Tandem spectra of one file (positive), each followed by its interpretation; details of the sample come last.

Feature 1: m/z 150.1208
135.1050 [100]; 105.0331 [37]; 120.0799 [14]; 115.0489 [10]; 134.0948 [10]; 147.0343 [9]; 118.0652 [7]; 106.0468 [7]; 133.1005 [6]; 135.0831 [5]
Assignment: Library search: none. No confident formula. Elutes at 5.2 min.

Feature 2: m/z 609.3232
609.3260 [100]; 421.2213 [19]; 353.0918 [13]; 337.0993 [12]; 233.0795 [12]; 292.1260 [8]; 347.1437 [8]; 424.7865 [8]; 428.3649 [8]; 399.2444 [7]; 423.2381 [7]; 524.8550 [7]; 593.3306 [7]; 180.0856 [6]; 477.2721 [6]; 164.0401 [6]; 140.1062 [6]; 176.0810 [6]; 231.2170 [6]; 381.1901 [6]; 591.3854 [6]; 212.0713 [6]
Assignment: Tentative composition C30H50NaO11+. Another ion of the same compound would help confirm this. Elutes at 5.4 min.

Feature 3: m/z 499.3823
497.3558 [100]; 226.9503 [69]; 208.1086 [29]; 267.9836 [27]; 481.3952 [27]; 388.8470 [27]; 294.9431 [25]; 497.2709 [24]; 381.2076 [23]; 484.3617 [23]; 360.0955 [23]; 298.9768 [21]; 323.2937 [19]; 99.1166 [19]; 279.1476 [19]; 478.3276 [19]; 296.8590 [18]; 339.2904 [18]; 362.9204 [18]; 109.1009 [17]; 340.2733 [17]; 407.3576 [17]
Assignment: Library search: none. No confident formula. Low-mass fragments fit 109.1009 C8H13+, 99.1166 C7H15+. Elutes at 7.8 min.

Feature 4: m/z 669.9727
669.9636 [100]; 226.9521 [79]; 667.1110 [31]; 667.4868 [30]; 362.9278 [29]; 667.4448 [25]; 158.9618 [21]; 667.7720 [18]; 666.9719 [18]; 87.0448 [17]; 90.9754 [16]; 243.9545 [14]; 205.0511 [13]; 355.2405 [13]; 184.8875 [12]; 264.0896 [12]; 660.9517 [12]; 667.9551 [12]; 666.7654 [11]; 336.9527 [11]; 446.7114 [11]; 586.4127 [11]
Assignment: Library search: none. No confident formula. Low-mass fragments fit 87.0448 C4H7O2+. Elutes at 9.0 min.

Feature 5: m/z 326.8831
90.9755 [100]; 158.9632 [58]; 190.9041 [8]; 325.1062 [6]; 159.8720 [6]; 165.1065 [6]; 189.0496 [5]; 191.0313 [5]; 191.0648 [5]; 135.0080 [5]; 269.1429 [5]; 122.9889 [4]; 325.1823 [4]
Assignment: Reads as inorganic or metal-containing ion. Estimated probability 0.80. Elutes at 9.4 min.

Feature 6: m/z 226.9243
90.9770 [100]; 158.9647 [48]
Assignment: Reads as inorganic or metal-containing ion. Estimated probability 0.65. Elutes at 10.6 min.

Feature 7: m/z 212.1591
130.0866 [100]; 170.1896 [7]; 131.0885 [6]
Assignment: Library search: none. No confident formula. Elutes at 10.8 min.

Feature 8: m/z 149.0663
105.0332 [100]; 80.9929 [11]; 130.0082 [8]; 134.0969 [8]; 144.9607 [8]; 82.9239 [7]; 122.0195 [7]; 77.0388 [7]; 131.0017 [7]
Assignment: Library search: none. No confident formula. Elutes at 13.0 min.

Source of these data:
Species: Homo sapiens
Instrument: maXis
Material: feces
Project: Danone fermentation study
Tags: fecal, fermentation, fermented foods
